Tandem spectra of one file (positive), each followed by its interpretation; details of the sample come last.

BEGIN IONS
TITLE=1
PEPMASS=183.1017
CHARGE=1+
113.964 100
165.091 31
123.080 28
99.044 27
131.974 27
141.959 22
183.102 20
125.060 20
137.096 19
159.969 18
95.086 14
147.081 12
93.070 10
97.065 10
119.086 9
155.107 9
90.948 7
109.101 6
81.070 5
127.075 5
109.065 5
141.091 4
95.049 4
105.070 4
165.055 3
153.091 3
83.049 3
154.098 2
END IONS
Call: C10H15O3+; most likely C10H14O3 as [M+H]+. No structure assigned. Elutes at 212 s.

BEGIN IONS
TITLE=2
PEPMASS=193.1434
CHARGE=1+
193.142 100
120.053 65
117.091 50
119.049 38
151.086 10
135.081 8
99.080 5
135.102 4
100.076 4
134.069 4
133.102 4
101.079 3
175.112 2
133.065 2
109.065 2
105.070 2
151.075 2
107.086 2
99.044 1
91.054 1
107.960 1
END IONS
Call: Fragments with one fitting formula: 135.102 C6H15O3+, 117.091 C6H13O2+. Elutes at 221 s.

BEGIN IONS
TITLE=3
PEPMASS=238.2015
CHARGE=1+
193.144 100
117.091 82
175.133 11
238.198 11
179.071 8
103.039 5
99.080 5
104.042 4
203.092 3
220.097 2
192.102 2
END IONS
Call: C11H28NO4+; most likely C11H24O4 as [M+NH4]+. No structure assigned. (p = 0.79). Elutes at 211 s.
Assigned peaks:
  193.144: C9H21O4+ (C2H7N lost)
  175.133: C9H19O3+ (C2H9NO lost)
  117.091: C6H13O2+ (C5H15NO2 lost)
  103.039: C4H7O3+ (C7H21NO lost)
  99.080: C6H11O+ (C5H17NO3 lost)

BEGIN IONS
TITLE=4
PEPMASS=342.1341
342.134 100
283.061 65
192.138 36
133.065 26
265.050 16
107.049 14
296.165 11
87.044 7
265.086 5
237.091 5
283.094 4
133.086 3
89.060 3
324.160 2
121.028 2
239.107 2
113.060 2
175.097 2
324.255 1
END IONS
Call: Ion formula probably C19H20NO5+. (p = 0.63). Elutes at 230 s.
Assigned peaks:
  342.134: C19H20NO5+ precursor
  283.061: C16H11O5+ (C3H9N lost)
  265.086: C17H13O3+ (C2H7NO2 lost)
  265.050: C16H9O4+ (C3H11NO lost)
  237.091: C16H13O2+ (C3H7NO3 lost)
  133.065: C9H9O+
  107.049: C7H7O+
  87.044: C4H7O2+

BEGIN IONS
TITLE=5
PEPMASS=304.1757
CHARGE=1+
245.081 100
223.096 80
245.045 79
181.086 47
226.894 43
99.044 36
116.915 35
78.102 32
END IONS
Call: Ion formula probably C14H26NO6+. This ion alone may not settle the call. Elutes at 166 s.

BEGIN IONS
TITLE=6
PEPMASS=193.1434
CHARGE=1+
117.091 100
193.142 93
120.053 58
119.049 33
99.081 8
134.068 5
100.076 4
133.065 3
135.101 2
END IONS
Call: Fragments with one fitting formula: 117.091 C6H13O2+. Elutes at 204 s.

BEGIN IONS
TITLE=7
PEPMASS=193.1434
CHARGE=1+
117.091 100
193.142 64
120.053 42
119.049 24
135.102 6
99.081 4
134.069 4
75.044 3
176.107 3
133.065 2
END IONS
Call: Fragments with one fitting formula: 135.102 C6H15O3+, 117.091 C6H13O2+. Elutes at 198 s.

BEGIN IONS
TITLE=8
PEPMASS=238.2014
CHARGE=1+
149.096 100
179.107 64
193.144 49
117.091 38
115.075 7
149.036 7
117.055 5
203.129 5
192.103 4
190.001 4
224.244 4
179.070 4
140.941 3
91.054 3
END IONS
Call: Ion formula probably C11H28NO4+. This scan alone may not settle the call. Elutes at 222 s.

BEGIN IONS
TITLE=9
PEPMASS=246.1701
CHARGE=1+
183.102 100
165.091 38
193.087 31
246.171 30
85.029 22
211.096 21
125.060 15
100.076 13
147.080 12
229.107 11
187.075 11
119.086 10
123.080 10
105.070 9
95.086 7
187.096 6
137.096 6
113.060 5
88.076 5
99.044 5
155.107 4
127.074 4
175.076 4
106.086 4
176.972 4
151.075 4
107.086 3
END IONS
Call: Ion formula probably C12H24NO4+. (p = 0.88). Elutes at 189 s.
Assigned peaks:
  246.171: C12H24NO4+ precursor
  183.102: C10H15O3+ (C2H9NO lost)
  165.091: C10H13O2+ (C2H11NO2 lost)
  155.107: C9H15O2+ (C3H9NO2 lost)
  147.080: C10H11O+ (C2H13NO3 lost)
  137.096: C9H13O+ (C3H11NO3 lost)
  125.060: C7H9O2+ (C5H15NO2 lost)
  123.080: C8H11O+ (C4H13NO3 lost)
  119.086: C9H11+ (C3H13NO4 lost)
  113.060: C6H9O2+ (C6H15NO2 lost)
  105.070: C8H9+ (C4H15NO4 lost)
  99.044: C5H7O2+ (C7H17NO2 lost)
  95.086: C7H11+ (C5H13NO4 lost)
  85.029: C4H5O2+ (C8H19NO2 lost)

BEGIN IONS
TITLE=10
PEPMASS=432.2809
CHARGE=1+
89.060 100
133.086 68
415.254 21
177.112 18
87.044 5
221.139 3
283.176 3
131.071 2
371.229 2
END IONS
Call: [M+NH4]+ of C18H38O10, probably Nonaethylene glycol, OCCOCCOCCOCCOCCOCCOCCOCCOCCO. (p = 0.88). Elutes at 239 s.
Assigned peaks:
  415.254: C18H39O10+ (NH3 lost)
  177.112: C8H17O4+ (piece *CCOCCOCCOCCO)
  133.086: C6H13O3+ (piece *CCOCCOCCO)
  89.060: C4H9O2+ (piece *CCOCCO)
  87.044: C4H7O2+
Candidates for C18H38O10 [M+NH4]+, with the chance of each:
  Nonaethylene glycol, OCCOCCOCCOCCOCCOCCOCCOCCOCCO, p=88%
  other, p=12%

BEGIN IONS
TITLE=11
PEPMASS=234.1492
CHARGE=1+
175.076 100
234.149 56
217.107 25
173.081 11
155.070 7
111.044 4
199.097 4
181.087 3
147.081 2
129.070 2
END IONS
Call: Ion formula probably C14H20NO2+. (p = 0.81). Elutes at 172 s.
Assigned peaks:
  234.149: C14H20NO2+ precursor
  175.076: C11H11O2+ (C3H9N lost)
  111.044: C6H7O2+ (C8H13N lost)

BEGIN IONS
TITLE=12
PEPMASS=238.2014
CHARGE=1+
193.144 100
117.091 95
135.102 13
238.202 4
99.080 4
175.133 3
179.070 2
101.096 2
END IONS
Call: Ion formula probably C11H28NO4+. Class: Organooxygen compounds. (p = 0.67). Elutes at 217 s.
Assigned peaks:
  238.202: C11H28NO4+ precursor
  193.144: C9H21O4+ (C2H7N lost)
  135.102: C6H15O3+ (C5H13NO lost)
  117.091: C6H13O2+ (C5H15NO2 lost)
  99.080: C6H11O+ (C5H17NO3 lost)
Candidates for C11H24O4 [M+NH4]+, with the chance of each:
  1-[1-(1-ethoxypropan-2-yloxy)propan-2-yloxy]propan-2-ol, CCOCC(C)OCC(C)OCC(C)O, p=13%
  3-[3-(3-ethoxypropoxy)propoxy]propan-1-ol, CCOCCCOCCCOCCCO, p=5%
  other, p=82%

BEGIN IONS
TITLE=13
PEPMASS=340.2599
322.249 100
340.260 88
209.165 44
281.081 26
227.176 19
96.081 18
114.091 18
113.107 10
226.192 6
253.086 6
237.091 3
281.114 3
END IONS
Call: [M+H]+ of C18H33N3O3, probably O=C1CCCCCNC(=O)CCCCCNC(=O)CCCCCN1. (p = 0.73). Elutes at 232 s.
Assigned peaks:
  340.260: C18H34N3O3+ precursor
  322.249: C18H32N3O2+ (H2O lost)
  227.176: C12H23N2O2+ (C6H11NO lost)
  226.192: C12H24N3O+ (C6H10O2 lost)
  209.165: C12H21N2O+ (C6H13NO2 lost)
  114.091: C6H12NO+
  113.107: C6H13N2+
  96.081: C6H10N+
Candidates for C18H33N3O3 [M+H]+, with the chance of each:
  O=C1CCCCCNC(=O)CCCCCNC(=O)CCCCCN1, p=73%
  other, p=27%

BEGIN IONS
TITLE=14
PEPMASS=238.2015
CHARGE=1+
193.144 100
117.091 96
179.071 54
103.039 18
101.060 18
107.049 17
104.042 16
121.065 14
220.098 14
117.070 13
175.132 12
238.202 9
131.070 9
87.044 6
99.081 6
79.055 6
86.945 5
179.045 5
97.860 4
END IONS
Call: C11H28NO4+; most likely C11H24O4 as [M+NH4]+. No structure assigned. This scan alone may not settle the call. (p = 0.81). Elutes at 205 s.
Assigned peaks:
  238.202: C11H28NO4+ precursor
  193.144: C9H21O4+ (C2H7N lost)
  117.091: C6H13O2+ (C5H15NO2 lost)
  103.039: C4H7O3+ (C7H21NO lost)
  101.060: C5H9O2+ (C6H19NO2 lost)
  99.081: C6H11O+ (C5H17NO3 lost)
  87.044: C4H7O2+ (C7H21NO2 lost)
  79.055: C6H7+ (C5H21NO4 lost)

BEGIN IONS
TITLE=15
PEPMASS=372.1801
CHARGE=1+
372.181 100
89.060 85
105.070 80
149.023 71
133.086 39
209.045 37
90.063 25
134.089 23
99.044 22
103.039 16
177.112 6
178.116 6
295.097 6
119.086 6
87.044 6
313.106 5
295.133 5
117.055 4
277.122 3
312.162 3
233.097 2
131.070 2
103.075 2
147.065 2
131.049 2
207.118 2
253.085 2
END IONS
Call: Ion formula probably C21H26NO5+. This scan alone may not settle the call. (p = 0.82). Elutes at 218 s.
Assigned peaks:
  372.181: C21H26NO5+ precursor
  313.106: C18H17O5+ (C3H9N lost)
  295.133: C19H19O3+ (C2H7NO2 lost)
  295.097: C18H15O4+ (C3H11NO lost)
  209.045: C10H9O5+ (C11H17N lost)
  149.023: C8H5O3+
  119.086: C9H11+
  117.055: C5H9O3+
  105.070: C8H9+
  103.039: C4H7O3+
  99.044: C5H7O2+
  87.044: C4H7O2+

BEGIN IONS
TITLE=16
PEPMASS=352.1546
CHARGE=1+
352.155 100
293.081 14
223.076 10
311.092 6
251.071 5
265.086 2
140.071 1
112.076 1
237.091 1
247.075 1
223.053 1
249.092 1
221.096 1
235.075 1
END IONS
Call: Ion formula probably C21H22NO4+. (p = 0.84). Elutes at 211 s.
Assigned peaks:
  352.155: C21H22NO4+ precursor
  293.081: C18H13O4+ (C3H9N lost)
  265.086: C17H13O3+ (C4H9NO lost)
  251.071: C16H11O3+ (C5H11NO lost)
  247.075: C17H11O2+ (C4H11NO2 lost)
  237.091: C16H13O2+ (C5H9NO2 lost)
  223.076: C15H11O2+ (C6H11NO2 lost)
  140.071: C7H10NO2+
  112.076: C6H10NO+

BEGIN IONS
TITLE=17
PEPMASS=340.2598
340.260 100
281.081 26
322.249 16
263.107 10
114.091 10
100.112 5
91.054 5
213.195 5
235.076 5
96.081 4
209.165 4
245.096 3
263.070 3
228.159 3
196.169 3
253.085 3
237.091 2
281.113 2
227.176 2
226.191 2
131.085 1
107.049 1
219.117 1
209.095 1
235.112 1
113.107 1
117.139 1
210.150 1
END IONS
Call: C18H34N3O3+; most likely C18H33N3O3 as [M+H]+. No structure assigned. This scan alone may not settle the call. (p = 0.86). Elutes at 242 s.
Assigned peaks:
  340.260: C18H34N3O3+ precursor
  322.249: C18H32N3O2+ (H2O lost)
  228.159: C12H22NO3+ (C6H12N2 lost)
  227.176: C12H23N2O2+ (C6H11NO lost)
  226.191: C12H24N3O+ (C6H10O2 lost)
  213.195: C12H25N2O+ (C6H9NO2 lost)
  209.165: C12H21N2O+ (C6H13NO2 lost)
  196.169: C12H22NO+ (C6H12N2O2 lost)
  131.085: C10H11+
  117.139: C6H17N2+
  114.091: C6H12NO+
  113.107: C6H13N2+
  107.049: C7H7O+
  100.112: C6H14N+
  96.081: C6H10N+
  91.054: C7H7+
Candidates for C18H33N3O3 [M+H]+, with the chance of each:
  O=C1CCCCCNC(=O)CCCCC(=O)NCCCCCCN1 (in silico), p=16%
  O=C1CCCCCNC(=O)CCCCCNC(=O)CCCCCN1, p=11%
  other, p=73%

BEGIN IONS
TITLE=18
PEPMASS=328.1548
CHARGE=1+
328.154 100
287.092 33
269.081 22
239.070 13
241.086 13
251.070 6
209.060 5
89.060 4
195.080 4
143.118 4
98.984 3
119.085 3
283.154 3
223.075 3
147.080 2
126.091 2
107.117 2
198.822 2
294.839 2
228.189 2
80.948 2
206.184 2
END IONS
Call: Losses from the precursor: C3H9N to 269.081. Fragments with one fitting formula: 143.118 C7H15N2O+, 126.091 C7H12NO+, 89.060 C4H9O2+. Elutes at 169 s.

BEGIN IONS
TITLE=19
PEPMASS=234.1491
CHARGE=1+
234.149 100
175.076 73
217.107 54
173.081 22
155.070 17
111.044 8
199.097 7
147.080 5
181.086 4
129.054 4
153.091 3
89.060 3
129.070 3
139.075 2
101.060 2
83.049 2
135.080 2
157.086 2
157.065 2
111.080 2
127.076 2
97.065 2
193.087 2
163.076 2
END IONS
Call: Ion formula probably C14H20NO2+. Elutes at 193 s.

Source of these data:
Acquired on: Q Exactive
Run type: blank
Title: Moorea2021 Diel PearlJam Recharge
Accession: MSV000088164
